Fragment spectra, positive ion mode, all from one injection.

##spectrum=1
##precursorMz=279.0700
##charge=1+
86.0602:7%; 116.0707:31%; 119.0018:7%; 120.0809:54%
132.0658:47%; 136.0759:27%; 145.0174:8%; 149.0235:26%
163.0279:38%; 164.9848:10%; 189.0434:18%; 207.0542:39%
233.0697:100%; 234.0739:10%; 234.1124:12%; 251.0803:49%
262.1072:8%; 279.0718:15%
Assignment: Low-mass fragments fit 132.0658 C5H10NO3+, 116.0707 C5H10NO2+, 86.0602 C4H8NO+. RT = 38 s

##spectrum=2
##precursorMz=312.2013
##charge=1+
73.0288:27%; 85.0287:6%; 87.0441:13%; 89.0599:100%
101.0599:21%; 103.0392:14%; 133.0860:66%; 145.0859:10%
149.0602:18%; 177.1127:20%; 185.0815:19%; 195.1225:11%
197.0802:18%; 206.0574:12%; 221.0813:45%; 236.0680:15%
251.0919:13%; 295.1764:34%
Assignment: C13H30NO7+; most likely C13H26O7 as [M+NH4]+. No structure assigned. A better scan would help confirm this. RT = 99 s.
Peak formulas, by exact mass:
295.1764 C13H27O7+ (NH3 lost)
195.1225 C8H19O5+ (C5H11NO2 lost)
177.1127 C8H17O4+ (C5H13NO3 lost)
149.0602 C9H9O2+ (C4H21NO5 lost)
145.0859 C7H13O3+ (C6H17NO4 lost)
133.0860 C6H13O3+ (C7H17NO4 lost)
103.0392 C4H7O3+
101.0599 C5H9O2+
89.0599 C4H9O2+
87.0441 C4H7O2+
85.0287 C4H5O2+
73.0288 C3H5O2+
Ranked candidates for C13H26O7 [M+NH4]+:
CC(=O)COCCOCCOCCOCCOCCO: 21%
not listed: 79%

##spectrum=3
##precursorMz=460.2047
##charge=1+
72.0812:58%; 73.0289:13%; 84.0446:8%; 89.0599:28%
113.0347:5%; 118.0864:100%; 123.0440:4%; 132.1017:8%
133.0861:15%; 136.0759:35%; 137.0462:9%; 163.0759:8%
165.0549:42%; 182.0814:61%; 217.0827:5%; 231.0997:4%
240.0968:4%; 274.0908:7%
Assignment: Low-mass fragments fit 118.0864 C5H12NO2+, 89.0599 C4H9O2+, 84.0446 C4H6NO+, 73.0289 C3H5O2+, 72.0812 C4H10N+. RT = 22 s

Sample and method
Source: Homo sapiens
Instrument: Q Exactive
Method: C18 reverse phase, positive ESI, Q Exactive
Extract: ethanol-water (9:1)
Material: feces
Tags: SEED, untargeted metabolomics, fecal
Accession: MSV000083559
